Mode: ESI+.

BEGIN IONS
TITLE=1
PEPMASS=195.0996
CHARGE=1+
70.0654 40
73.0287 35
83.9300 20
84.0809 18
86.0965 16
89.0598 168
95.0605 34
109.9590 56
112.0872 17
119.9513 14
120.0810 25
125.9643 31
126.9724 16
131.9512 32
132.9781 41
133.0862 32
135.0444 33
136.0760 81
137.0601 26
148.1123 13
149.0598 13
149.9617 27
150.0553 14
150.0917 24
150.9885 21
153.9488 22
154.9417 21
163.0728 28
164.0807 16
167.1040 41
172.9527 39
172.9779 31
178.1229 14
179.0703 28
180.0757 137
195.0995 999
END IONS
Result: Losses from the precursor: CO to 167.1040, CH4O to 163.0728. By mass alone: 150.0917 C9H12NO+, 137.0601 C8H9O2+, 136.0760 C8H10NO+, 133.0862 C6H13O3+, 120.0810 C8H10N+, 112.0872 C5H10N3+, 89.0598 C4H9O2+, 86.0965 C5H12N+, 84.0809 C5H10N+, 73.0287 C3H5O2+, 70.0654 C4H8N+. RT 49 s.

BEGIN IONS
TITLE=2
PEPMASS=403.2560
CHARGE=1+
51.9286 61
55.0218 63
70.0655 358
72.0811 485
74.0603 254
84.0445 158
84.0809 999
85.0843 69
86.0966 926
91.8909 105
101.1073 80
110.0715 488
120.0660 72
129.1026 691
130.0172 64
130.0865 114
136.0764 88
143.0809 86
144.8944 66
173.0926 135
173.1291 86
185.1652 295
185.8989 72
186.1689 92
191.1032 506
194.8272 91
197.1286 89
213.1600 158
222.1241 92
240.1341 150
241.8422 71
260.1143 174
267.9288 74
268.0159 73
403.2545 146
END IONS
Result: Likely formula C18H34N4O6 ([M+H]+, ion C18H35N4O6+). RT 63 s.
Annotated peaks: 403.2545: C18H35N4O6+ precursor; 260.1143: C11H18NO6+; 240.1341: C11H18N3O3+; 213.1600: C11H21N2O2+; 197.1286: C10H17N2O2+; 191.1032: C7H15N2O4+; 185.1652: C10H21N2O+; 173.1291: C8H17N2O2+; 173.0926: C7H13N2O3+; 143.0809: C6H11N2O2+; 136.0764: C8H10NO+; 130.0865: C6H12NO2+; 129.1026: C6H13N2O+; 120.0660: C4H10NO3+; 110.0715: C5H8N3+; 101.1073: C5H13N2+; 86.0966: C5H12N+; 84.0809: C5H10N+; 84.0445: C4H6NO+; 74.0603: C3H8NO+; 72.0811: C4H10N+; 70.0655: C4H8N+

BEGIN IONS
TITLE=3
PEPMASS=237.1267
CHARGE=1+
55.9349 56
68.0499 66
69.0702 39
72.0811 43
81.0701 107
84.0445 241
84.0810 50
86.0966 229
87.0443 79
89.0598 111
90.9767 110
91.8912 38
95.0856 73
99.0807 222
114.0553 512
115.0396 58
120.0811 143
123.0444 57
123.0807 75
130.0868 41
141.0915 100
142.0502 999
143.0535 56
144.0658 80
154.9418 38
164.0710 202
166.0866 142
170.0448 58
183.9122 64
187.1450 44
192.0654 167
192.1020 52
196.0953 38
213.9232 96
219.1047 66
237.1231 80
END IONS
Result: By mass alone: 123.0807 C8H11O+, 99.0807 C6H11O+, 95.0856 C7H11+, 89.0598 C4H9O2+, 87.0443 C4H7O2+, 86.0966 C5H12N+, 84.0810 C5H10N+, 81.0701 C6H9+. RT 73 s.

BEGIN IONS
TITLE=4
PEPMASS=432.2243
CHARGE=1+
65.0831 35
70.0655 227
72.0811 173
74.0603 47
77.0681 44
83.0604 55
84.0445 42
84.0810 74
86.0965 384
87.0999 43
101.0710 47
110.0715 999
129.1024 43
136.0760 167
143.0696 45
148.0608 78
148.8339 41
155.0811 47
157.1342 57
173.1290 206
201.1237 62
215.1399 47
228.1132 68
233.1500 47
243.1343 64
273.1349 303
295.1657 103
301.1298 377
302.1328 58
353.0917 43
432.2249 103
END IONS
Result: [M+H]+ of C21H29N5O5; a weak lead is CCC(C)C(NC(=O)C(Cc1ccc(O)cc1)NC(=O)C(N)Cc1cnc[nH]1)C(=O)O or something close to it. Likely class: Polypeptides. RT 95 s.
Annotated peaks: 432.2249: C21H30N5O5+ precursor; 301.1298: C15H17N4O3+; 295.1657: C15H23N2O4+; 273.1349: C14H17N4O2+; 243.1343: C11H19N2O4+; 233.1500: C10H21N2O4+; 228.1132: C13H14N3O+; 215.1399: C10H19N2O3+; 201.1237: C9H17N2O3+; 173.1290: C8H17N2O2+; 157.1342: C8H17N2O+; 155.0811: C7H11N2O2+; 148.0608: C5H10NO4+; 143.0696: C7H11O3+; 136.0760: C8H10NO+; 129.1024: C6H13N2O+; 110.0715: C5H8N3+; 101.0710: C4H9N2O+; 86.0965: C5H12N+; 84.0810: C5H10N+; 84.0445: C4H6NO+; 83.0604: C4H7N2+; 74.0603: C3H8NO+; 72.0811: C4H10N+; 70.0655: C4H8N+
Possible structures for C21H29N5O5 [M+H]+ (probability): 6% CCC(C)C(NC(=O)C(Cc1ccc(O)cc1)NC(=O)C(N)Cc1cnc[nH]1)C(=O)O; 6% CC(C)CC(NC(=O)C(Cc1ccc(O)cc1)NC(=O)C(N)Cc1cnc[nH]1)C(=O)O; 88% not listed

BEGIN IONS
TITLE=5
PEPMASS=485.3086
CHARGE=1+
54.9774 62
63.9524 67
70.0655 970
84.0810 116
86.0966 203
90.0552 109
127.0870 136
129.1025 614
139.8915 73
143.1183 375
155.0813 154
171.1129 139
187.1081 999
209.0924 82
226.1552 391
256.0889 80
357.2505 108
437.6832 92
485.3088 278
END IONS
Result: By mass alone: 171.1129 C8H15N2O2+, 143.1183 C7H15N2O+, 129.1025 C6H13N2O+, 127.0870 C6H11N2O+, 90.0552 C3H8NO2+, 86.0966 C5H12N+, 84.0810 C5H10N+, 70.0655 C4H8N+. Ranked ion formulas (unconfirmed): C22H41N6O6+ (87% of fragment height). RT 102 s.

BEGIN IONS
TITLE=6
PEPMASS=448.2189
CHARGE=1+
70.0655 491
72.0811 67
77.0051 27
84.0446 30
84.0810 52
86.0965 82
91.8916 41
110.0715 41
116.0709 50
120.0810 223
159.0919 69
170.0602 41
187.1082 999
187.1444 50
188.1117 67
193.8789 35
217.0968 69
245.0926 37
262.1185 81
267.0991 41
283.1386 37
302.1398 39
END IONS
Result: Likely formula C21H29N5O6 ([M+H]+, ion C21H30N5O6+). RT 103 s.
Annotated peaks: 262.1185: C13H16N3O3+; 217.0968: C12H13N2O2+; 187.1444: C9H19N2O2+; 187.1082: C8H15N2O3+; 170.0602: C11H8NO+; 159.0919: C10H11N2+; 120.0810: C8H10N+; 116.0709: C5H10NO2+; 110.0715: C5H8N3+; 86.0965: C5H12N+; 84.0810: C5H10N+; 72.0811: C4H10N+; 70.0655: C4H8N+
Possible structures for C21H29N5O6 [M+H]+ (probability): 9% CC(NC(=O)C1CCCN1C(=O)C(CC(N)=O)NC(=O)C(N)Cc1ccccc1)C(=O)O (in silico); 7% CC(NC(=O)C1CCCN1C(=O)C(Cc1ccccc1)NC(=O)C(N)CC(N)=O)C(=O)O (in silico); 84% not listed

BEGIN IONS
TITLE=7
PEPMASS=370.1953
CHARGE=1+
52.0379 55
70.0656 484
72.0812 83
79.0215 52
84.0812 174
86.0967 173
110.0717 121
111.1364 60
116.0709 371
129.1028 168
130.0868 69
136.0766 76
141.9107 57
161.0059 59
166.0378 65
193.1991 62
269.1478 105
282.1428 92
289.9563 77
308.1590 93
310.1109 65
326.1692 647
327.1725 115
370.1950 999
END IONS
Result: Tentative composition C15H29N3NaO6+. Another ion of the same compound would help confirm this. RT 109 s.
Annotated peaks: 370.1950: C15H29N3NaO6+ precursor; 326.1692: C13H25N3NaO5+ (loss of C2H4O); 308.1590: C13H23N3NaO4+ (loss of C2H6O2); 282.1428: C11H21N3NaO4+ (loss of C4H8O2); 269.1478: C11H22N2NaO4+; 161.0059: C3H6NaO6+; 136.0766: C8H10NO+; 130.0868: C6H12NO2+; 129.1028: C6H13N2O+; 116.0709: C5H10NO2+; 110.0717: C5H8N3+; 86.0967: C5H12N+; 84.0812: C5H10N+; 72.0812: C4H10N+; 70.0656: C4H8N+

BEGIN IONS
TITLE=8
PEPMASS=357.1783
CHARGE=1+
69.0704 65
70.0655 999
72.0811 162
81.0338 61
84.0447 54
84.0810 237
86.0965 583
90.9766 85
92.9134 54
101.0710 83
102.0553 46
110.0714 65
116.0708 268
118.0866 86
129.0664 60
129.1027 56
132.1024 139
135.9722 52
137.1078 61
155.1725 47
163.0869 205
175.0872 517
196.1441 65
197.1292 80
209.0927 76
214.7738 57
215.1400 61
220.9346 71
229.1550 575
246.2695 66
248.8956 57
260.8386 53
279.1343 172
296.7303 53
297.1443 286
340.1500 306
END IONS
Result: Tentative composition C15H25N4O6+. This scan alone may not settle the call. RT 112 s.
Annotated peaks: 340.1500: C15H22N3O6+ (loss of NH3); 297.1443: C14H21N2O5+ (loss of CH4N2O); 279.1343: C14H19N2O4+ (loss of CH6N2O2); 229.1550: C11H21N2O3+; 215.1400: C10H19N2O3+; 209.0927: C10H13N2O3+; 197.1292: C10H17N2O2+; 196.1441: C10H18N3O+; 175.0872: C10H11N2O+; 163.0869: C9H11N2O+; 137.1078: C8H13N2+; 132.1024: C6H14NO2+; 129.1027: C6H13N2O+; 129.0664: C5H9N2O2+; 118.0866: C5H12NO2+; 116.0708: C5H10NO2+; 110.0714: C5H8N3+; 102.0553: C4H8NO2+; 101.0710: C4H9N2O+; 86.0965: C5H12N+; 84.0810: C5H10N+; 84.0447: C4H6NO+; 81.0338: C5H5O+; 72.0811: C4H10N+; 70.0655: C4H8N+; 69.0704: C5H9+

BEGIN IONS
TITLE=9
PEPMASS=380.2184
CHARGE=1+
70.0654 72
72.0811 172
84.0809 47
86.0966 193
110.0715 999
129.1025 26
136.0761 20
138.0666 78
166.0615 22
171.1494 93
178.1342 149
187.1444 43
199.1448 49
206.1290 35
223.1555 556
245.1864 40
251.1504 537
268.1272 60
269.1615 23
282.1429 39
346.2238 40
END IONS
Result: [M+H]+ of C19H29N3O5; a weak lead is Val-Val-Tyr, CC(C)C(N)C(=O)NC(C(=O)NC(Cc1ccc(O)cc1)C(=O)O)C(C)C or something close to it. RT 124 s.
Annotated peaks: 245.1864: C12H25N2O3+; 199.1448: C10H19N2O2+; 187.1444: C9H19N2O2+; 178.1342: C10H16N3+; 171.1494: C9H19N2O+; 138.0666: C6H8N3O+; 110.0715: C5H8N3+; 86.0966: C5H12N+; 84.0809: C5H10N+; 72.0811: C4H10N+; 70.0654: C4H8N+
Possible structures for C19H29N3O5 [M+H]+ (probability): 55% Val-Val-Tyr, CC(C)C(N)C(=O)NC(C(=O)NC(Cc1ccc(O)cc1)C(=O)O)C(C)C; 45% not listed

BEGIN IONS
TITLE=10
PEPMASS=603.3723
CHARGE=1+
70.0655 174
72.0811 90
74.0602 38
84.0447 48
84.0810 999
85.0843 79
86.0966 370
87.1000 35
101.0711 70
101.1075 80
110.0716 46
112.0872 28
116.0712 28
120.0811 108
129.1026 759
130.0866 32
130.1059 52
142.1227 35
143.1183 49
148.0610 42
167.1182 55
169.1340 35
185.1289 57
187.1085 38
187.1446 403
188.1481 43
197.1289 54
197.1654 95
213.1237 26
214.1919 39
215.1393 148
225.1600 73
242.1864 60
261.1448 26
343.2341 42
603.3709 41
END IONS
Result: By mass alone: 167.1182 C9H15N2O+, 129.1026 C6H13N2O+, 120.0811 C8H10N+, 101.1075 C5H13N2+, 101.0711 C4H9N2O+, 86.0966 C5H12N+, 84.0810 C5H10N+, 72.0811 C4H10N+, 70.0655 C4H8N+. Ranked ion formulas (unconfirmed): C27H51N6O9+ (93% of fragment height). RT 134 s.

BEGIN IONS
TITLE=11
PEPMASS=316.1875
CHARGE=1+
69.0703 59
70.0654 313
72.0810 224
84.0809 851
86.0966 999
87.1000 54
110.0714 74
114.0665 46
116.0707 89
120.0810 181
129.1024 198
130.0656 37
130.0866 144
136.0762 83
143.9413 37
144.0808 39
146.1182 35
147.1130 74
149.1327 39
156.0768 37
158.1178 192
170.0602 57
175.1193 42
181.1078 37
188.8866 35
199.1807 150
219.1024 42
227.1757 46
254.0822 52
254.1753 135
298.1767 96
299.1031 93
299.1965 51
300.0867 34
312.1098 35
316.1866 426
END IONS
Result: Ranked ion formulas (unconfirmed): C14H26N3O5+ (91% of fragment height). If right, neutral C14H25N3O5, [M+H]+. If C14H26N3O5+: assigned ions: 298.1767 C14H24N3O4+, 227.1757 C12H23N2O2+, 219.1024 C13H15O3+, 199.1807 C11H23N2O+, 170.0602 C11H8NO+, 158.1178 C8H16NO2+, 147.1130 C6H15N2O2+, 136.0762 C8H10NO+, 130.0866 C6H12NO2+, 129.1024 C6H13N2O+, 120.0810 C8H10N+, 116.0707 C5H10NO2+, 114.0665 C4H8N3O+, 110.0714 C5H8N3+, 86.0966 C5H12N+, 84.0809 C5H10N+, 72.0810 C4H10N+, 70.0654 C4H8N+, 69.0703 C5H9+. RT 142 s.

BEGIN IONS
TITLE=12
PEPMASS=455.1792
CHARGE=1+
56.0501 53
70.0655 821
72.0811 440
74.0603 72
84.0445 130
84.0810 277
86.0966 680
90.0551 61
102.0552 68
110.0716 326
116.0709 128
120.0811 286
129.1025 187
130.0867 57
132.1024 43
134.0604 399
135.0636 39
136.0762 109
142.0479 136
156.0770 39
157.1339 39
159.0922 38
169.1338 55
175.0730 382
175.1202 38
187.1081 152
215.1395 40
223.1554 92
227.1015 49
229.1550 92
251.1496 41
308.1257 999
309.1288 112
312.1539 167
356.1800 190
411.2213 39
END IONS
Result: Tentatively Methotrexate, CN(Cc1cnc2nc(=N)[nH]c(N)c2n1)c1ccc(C(=O)NC(CCC(=O)O)C(=O)O)cc1 (C20H22N8O5, [M+H]+). Likely class: Carboxylic acids and derivatives. RT 143 s.
Annotated peaks: 187.1081: C8H15N2O3+; 175.0730: C7H7N6+; 169.1338: C9H17N2O+; 136.0762: C8H10NO+; 134.0604: C8H8NO+; 132.1024: C6H14NO2+; 130.0867: C6H12NO2+; 129.1025: C6H13N2O+; 120.0811: C8H10N+; 116.0709: C5H10NO2+; 110.0716: C5H8N3+; 102.0552: C4H8NO2+; 90.0551: C3H8NO2+; 86.0966: C5H12N+; 84.0810: C5H10N+; 84.0445: C4H6NO+; 74.0603: C3H8NO+; 72.0811: C4H10N+; 70.0655: C4H8N+; 56.0501: C3H6N+
Possible structures for C20H22N8O5 [M+H]+ (probability): 62% Methotrexate, CN(Cc1cnc2nc(=N)[nH]c(N)c2n1)c1ccc(C(=O)NC(CCC(=O)O)C(=O)O)cc1; 3% CNc1cc(Cc2cnc3nc(N)nc(N)c3n2)ccc1C(=O)NC(CCC(=O)O)C(=O)O; 3% CN(Cc1cnc2c(N)nc(N)nc2n1)c1ccc(C(=O)NC(CCC(=O)O)C(=O)O)cc1; 32% not listed

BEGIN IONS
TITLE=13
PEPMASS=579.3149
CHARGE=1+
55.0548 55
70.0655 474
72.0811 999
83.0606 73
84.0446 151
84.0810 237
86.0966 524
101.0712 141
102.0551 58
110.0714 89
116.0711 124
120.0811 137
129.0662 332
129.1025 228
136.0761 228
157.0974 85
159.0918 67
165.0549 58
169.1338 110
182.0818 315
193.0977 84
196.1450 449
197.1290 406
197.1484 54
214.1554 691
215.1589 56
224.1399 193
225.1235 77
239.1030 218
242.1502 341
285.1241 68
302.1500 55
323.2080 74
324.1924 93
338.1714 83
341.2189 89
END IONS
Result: By mass alone: 169.1338 C9H17N2O+, 159.0918 C10H11N2+, 157.0974 C7H13N2O2+, 136.0761 C8H10NO+, 129.1025 C6H13N2O+, 129.0662 C5H9N2O2+, 120.0811 C8H10N+, 116.0711 C5H10NO2+, 110.0714 C5H8N3+, 102.0551 C4H8NO2+, 101.0712 C4H9N2O+, 86.0966 C5H12N+, 84.0810 C5H10N+, 84.0446 C4H6NO+, 83.0606 C4H7N2+, 72.0811 C4H10N+, 70.0655 C4H8N+, 55.0548 C4H7+. Ranked ion formulas (unconfirmed): C27H43N6O8+ (100% of fragment height). RT 150 s.

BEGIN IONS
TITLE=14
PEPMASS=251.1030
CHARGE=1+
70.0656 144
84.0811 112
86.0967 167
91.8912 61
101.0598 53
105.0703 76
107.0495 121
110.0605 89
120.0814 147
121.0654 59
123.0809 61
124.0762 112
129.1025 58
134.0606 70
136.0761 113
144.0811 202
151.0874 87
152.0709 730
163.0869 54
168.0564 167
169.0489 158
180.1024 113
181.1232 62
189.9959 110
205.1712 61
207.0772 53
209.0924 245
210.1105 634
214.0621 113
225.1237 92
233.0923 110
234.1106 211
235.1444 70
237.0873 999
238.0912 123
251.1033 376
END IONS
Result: Likely formula C12H14N2O4 ([M+H]+, ion C12H15N2O4+). RT 151 s.
Annotated peaks: 251.1033: C12H15N2O4+ precursor; 237.0873: C11H13N2O4+ (loss of CH2); 233.0923: C12H13N2O3+ (loss of H2O); 209.0924: C10H13N2O3+ (loss of C2H2O); 207.0772: C10H11N2O3+ (loss of C2H4O); 180.1024: C10H14NO2+ (loss of C2HNO2); 163.0869: C9H11N2O+ (loss of C3H4O3); 152.0709: C8H10NO2+ (loss of C4H5NO2); 151.0874: C8H11N2O+; 144.0811: C10H10N+; 136.0761: C8H10NO+; 134.0606: C8H8NO+; 124.0762: C7H10NO+; 123.0809: C8H11O+; 121.0654: C8H9O+; 120.0814: C8H10N+; 110.0605: C6H8NO+; 107.0495: C7H7O+; 105.0703: C8H9+; 101.0598: C5H9O2+; 84.0811: C5H10N+; 70.0656: C4H8N+

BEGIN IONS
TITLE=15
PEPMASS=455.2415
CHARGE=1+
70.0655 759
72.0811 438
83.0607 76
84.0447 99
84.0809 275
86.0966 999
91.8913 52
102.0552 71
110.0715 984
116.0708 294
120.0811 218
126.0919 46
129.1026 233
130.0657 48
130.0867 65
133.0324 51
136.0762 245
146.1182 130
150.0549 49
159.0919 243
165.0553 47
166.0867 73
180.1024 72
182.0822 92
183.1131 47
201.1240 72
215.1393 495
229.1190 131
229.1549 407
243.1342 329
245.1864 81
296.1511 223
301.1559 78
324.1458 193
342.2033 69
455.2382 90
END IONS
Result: Likely formula C23H30N6O4 ([M+H]+, ion C23H31N6O4+). RT 154 s.
Annotated peaks: 455.2382: C23H31N6O4+ precursor; 324.1458: C17H18N5O2+; 301.1559: C17H21N2O3+; 296.1511: C16H18N5O+; 245.1864: C12H25N2O3+; 243.1342: C11H19N2O4+; 229.1549: C11H21N2O3+; 229.1190: C10H17N2O4+; 215.1393: C10H19N2O3+; 201.1240: C9H17N2O3+; 183.1131: C9H15N2O2+; 182.0822: C9H12NO3+; 180.1024: C10H14NO2+; 166.0867: C9H12NO2+; 165.0553: C9H9O3+; 159.0919: C10H11N2+; 150.0549: C8H8NO2+; 146.1182: C7H16NO2+; 136.0762: C8H10NO+; 130.0867: C6H12NO2+; 130.0657: C9H8N+; 129.1026: C6H13N2O+; 126.0919: C7H12NO+; 120.0811: C8H10N+; 116.0708: C5H10NO2+; 110.0715: C5H8N3+; 102.0552: C4H8NO2+; 86.0966: C5H12N+; 84.0809: C5H10N+; 84.0447: C4H6NO+; 83.0607: C4H7N2+; 72.0811: C4H10N+; 70.0655: C4H8N+
Possible structures for C23H30N6O4 [M+H]+ (probability): 11% CCC(C)C(NC(=O)C(Cc1c[nH]c2ccccc12)NC(=O)C(N)Cc1cnc[nH]1)C(=O)O; 7% CC(C)CC(NC(=O)C(Cc1c[nH]c2ccccc12)NC(=O)C(N)Cc1cnc[nH]1)C(=O)O; 82% not listed

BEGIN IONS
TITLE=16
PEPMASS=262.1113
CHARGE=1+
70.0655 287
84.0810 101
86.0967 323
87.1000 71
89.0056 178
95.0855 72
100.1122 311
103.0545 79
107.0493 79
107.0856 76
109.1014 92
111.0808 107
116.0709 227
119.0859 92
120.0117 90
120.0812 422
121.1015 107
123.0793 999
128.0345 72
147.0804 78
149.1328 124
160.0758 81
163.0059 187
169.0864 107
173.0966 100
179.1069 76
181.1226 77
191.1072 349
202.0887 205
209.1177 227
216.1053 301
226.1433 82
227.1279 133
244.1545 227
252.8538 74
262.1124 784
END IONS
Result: Losses from the precursor: CH2O2 to 216.1053. By mass alone: 169.0864 C9H13O3+, 128.0345 C5H6NO3+, 121.1015 C9H13+, 120.0812 C8H10N+, 119.0859 C9H11+, 116.0709 C5H10NO2+, 111.0808 C7H11O+, 109.1014 C8H13+, 107.0856 C8H11+, 103.0545 C8H7+, 100.1122 C6H14N+, 95.0855 C7H11+, 86.0967 C5H12N+, 84.0810 C5H10N+, 70.0655 C4H8N+. RT 155 s.

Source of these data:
Organism or sample type: Homo sapiens
Instrument: Q Exactive
Preparation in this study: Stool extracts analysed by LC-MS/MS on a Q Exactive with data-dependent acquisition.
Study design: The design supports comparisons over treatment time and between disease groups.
Material: feces
Clinical group: inflammatory bowel disease
Time: week 3
Data set: Untargeted Metabolomics Samples UCSD
MassIVE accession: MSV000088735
